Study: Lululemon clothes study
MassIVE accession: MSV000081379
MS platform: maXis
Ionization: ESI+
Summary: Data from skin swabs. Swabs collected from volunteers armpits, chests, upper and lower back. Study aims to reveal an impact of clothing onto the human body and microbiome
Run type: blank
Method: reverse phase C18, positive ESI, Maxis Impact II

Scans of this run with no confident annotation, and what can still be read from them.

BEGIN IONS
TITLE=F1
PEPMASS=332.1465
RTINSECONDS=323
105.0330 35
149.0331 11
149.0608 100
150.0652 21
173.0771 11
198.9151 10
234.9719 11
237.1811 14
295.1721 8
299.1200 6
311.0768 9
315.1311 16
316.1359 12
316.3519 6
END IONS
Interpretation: [M+NH4]+ of C18H18O5; a weak lead is Diethylene glycol dibenzoate, O=C(OCCOCCOC(=O)c1ccccc1)c1ccccc1 or something close to it.
Ranked candidates for C18H18O5 [M+NH4]+: 44% Diethylene glycol dibenzoate, O=C(OCCOCCOC(=O)c1ccccc1)c1ccccc1 | 56% other
Annotated peaks: m/z 149.0608 C9H9O2+ loss of C9H13NO3 | m/z 105.0330 C7H5O+

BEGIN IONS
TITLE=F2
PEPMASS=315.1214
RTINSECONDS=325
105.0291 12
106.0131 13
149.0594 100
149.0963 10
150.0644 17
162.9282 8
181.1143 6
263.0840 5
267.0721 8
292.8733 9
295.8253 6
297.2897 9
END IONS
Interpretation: [M+H]+ of C18H18O5, probably Diethylene glycol dibenzoate, O=C(OCCOCCOC(=O)c1ccccc1)c1ccccc1. This scan alone may not settle the call.
Ranked candidates for C18H18O5 [M+H]+: 83% Diethylene glycol dibenzoate, O=C(OCCOCCOC(=O)c1ccccc1)c1ccccc1 | 17% other
Annotated peaks: m/z 149.0963 C10H13O+ loss of C8H6O4 | m/z 149.0594 C9H9O2+ (*CCOC(=O)c1ccccc1)

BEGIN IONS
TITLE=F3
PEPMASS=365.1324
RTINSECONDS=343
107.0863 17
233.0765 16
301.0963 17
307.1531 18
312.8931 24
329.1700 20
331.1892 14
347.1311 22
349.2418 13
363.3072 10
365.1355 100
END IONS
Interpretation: Ion formula probably C20H22NaO5+. This ion alone may not settle the call. Much of the strong signal is not assigned to this ion.

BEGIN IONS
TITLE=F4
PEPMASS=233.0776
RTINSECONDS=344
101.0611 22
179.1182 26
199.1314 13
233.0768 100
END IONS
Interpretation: Ion formula probably C11H14NaO4+. This ion alone may not settle the call.

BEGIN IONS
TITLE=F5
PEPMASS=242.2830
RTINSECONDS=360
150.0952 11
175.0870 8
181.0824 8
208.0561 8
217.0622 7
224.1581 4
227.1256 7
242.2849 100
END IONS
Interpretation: The ion is C16H36N+. This scan alone may not settle the call.

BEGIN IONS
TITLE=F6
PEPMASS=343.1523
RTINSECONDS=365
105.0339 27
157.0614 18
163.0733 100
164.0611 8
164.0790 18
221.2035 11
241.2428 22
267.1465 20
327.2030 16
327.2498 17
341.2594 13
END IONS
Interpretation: [M+H]+ of C20H22O5, probably Di(propylene glycol) dibenzoate, CC(COCC(C)OC(=O)c1ccccc1)OC(=O)c1ccccc1. Much of the strong signal is not assigned to this ion.

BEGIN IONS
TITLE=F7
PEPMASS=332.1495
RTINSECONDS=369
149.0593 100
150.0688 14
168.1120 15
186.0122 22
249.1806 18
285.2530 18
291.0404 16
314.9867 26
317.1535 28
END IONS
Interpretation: Ion formula probably C18H22NO5+. This scan alone may not settle the call.

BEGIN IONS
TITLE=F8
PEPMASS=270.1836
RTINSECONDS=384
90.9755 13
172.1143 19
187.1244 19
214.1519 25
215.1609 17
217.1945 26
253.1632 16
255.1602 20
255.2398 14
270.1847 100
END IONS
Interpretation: Ion formula probably C18H24NO+. This scan alone may not settle the call.

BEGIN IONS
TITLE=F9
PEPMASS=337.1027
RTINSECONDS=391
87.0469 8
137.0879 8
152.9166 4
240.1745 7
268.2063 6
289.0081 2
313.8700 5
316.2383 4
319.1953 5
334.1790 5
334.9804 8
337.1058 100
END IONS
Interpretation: Ion formula probably C18H18NaO5+. This ion alone may not settle the call.

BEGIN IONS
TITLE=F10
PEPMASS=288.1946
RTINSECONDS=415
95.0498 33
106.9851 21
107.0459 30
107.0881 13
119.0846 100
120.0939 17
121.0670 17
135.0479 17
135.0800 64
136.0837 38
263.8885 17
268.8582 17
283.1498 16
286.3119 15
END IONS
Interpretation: The ion is C18H26NO2+. This scan alone may not settle the call.

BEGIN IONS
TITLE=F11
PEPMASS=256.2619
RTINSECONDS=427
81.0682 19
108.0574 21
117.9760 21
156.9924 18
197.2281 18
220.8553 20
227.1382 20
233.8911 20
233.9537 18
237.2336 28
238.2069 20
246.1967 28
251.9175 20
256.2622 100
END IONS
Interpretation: Ion formula probably C16H34NO+. This scan alone may not settle the call. Much of the strong signal is not assigned to this ion.

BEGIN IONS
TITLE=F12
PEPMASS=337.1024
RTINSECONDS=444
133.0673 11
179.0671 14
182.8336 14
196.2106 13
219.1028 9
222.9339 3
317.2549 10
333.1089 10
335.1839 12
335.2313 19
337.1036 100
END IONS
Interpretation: The ion is C18H18NaO5+. This ion alone may not settle the call.

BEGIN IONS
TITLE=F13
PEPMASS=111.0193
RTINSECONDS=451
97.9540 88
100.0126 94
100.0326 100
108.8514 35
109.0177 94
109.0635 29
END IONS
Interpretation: Ion formula probably C2H8O3P+. This scan alone may not settle the call. Much of the strong signal is not assigned to this ion.

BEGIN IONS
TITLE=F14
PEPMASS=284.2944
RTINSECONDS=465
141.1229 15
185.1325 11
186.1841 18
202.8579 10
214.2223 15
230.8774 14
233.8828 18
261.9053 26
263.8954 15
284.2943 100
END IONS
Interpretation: Ion formula probably C18H38NO+.

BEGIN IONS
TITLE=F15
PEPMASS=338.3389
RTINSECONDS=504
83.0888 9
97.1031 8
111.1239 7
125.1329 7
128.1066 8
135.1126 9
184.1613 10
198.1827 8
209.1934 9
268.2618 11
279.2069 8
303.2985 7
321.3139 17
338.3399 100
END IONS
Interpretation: Ion formula probably C22H44NO+. This scan alone may not settle the call.

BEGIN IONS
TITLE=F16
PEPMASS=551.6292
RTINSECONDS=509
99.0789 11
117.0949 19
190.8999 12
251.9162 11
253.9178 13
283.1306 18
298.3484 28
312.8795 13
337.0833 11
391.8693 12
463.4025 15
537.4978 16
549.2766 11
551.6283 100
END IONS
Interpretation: Ion formula probably C38H80N+. The selected precursor is its M+1 isotope peak.

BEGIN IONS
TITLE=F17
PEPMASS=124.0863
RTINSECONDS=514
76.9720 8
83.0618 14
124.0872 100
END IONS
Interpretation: The ion is C6H10N3+. This scan alone may not settle the call.
Annotated peaks: m/z 124.0872 precursor | m/z 83.0618 C4H7N2+ loss of C2H3N

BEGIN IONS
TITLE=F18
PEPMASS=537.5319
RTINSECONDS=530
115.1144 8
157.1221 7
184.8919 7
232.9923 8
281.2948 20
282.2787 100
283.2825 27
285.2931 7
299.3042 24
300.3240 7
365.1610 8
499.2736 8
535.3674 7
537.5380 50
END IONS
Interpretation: [M+H]+ of C34H68N2O2; a weak lead is N-[2-(hexadecanoylamino)ethyl]hexadecanamide, CCCCCCCCCCCCCCCC(=O)NCCNC(=O)CCCCCCCCCCCCCCC or something close to it. Class: Fatty Acyls. This scan alone may not settle the call.
Ranked candidates for C34H68N2O2 [M+H]+: 59% N-[2-(hexadecanoylamino)ethyl]hexadecanamide, CCCCCCCCCCCCCCCC(=O)NCCNC(=O)CCCCCCCCCCCCCCC | 41% other
Annotated peaks: m/z 537.5380 precursor | m/z 300.3240 C19H42NO+ | m/z 299.3042 C18H39N2O+ | m/z 285.2931 C17H37N2O+ | m/z 282.2787 C18H36NO+ | m/z 281.2948 C18H37N2+ | m/z 157.1221 C9H17O2+

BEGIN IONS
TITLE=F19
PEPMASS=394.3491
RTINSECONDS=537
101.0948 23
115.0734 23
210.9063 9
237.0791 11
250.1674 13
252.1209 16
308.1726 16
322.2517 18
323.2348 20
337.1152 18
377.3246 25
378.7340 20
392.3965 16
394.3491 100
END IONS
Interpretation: Ion formula probably C28H44N+. This scan alone may not settle the call. Much of the strong signal is not assigned to this ion.

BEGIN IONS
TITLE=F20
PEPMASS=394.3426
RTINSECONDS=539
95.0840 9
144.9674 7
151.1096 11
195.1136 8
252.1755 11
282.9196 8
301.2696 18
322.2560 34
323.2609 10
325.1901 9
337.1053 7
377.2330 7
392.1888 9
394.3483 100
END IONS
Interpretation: Ion formula probably C28H44N+. This scan alone may not settle the call.

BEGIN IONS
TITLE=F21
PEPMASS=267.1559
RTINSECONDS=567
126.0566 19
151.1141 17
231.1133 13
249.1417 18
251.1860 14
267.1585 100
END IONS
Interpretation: Ion formula probably C15H23O4+. This scan alone may not settle the call.

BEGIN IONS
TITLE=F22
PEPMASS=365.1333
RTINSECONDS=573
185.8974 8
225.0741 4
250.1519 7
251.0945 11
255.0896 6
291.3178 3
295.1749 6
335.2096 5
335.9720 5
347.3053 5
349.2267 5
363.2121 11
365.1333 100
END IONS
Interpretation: Ion formula probably C20H22NaO5+. This ion alone may not settle the call.

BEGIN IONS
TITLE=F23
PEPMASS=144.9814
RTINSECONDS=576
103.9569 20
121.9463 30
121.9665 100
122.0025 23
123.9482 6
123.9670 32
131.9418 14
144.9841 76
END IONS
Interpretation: Ion formula probably C5H2N2NaS+. This scan alone may not settle the call. Much of the strong signal is not assigned to this ion.

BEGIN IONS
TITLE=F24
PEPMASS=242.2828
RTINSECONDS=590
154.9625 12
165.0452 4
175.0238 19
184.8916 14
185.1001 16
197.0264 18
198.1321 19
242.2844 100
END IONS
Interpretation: Ion formula probably C16H36N+. This scan alone may not settle the call.

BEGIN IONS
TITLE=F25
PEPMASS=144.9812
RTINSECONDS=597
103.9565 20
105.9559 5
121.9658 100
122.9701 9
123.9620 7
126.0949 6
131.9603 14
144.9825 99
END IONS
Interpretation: Reads as inorganic or metal-containing ion.

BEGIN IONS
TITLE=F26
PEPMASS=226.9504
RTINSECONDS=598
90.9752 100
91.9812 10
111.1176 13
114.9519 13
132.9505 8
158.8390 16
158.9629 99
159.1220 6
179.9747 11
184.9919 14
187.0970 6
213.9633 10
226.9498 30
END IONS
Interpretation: Likely salt cluster ion: C3HO4F3Na3+.

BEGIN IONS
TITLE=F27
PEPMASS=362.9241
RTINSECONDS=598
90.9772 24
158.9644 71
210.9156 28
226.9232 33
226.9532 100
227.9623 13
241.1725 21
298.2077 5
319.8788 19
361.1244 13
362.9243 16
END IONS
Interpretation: Reads as inorganic or metal-containing ion. This scan alone may not settle the call.

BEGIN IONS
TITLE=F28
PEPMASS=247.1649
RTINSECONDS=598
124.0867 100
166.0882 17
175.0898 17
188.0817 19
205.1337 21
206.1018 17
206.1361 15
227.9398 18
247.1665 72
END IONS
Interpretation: Ion formula probably C12H19N6+. This scan alone may not settle the call.
Annotated peaks: m/z 247.1665 precursor | m/z 124.0867 C6H10N3+ loss of C6H9N3

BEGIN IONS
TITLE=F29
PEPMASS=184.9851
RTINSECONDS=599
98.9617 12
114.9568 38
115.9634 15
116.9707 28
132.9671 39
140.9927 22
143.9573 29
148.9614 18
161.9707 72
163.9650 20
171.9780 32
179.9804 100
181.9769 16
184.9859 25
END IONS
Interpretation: Reads as inorganic or metal-containing ion.
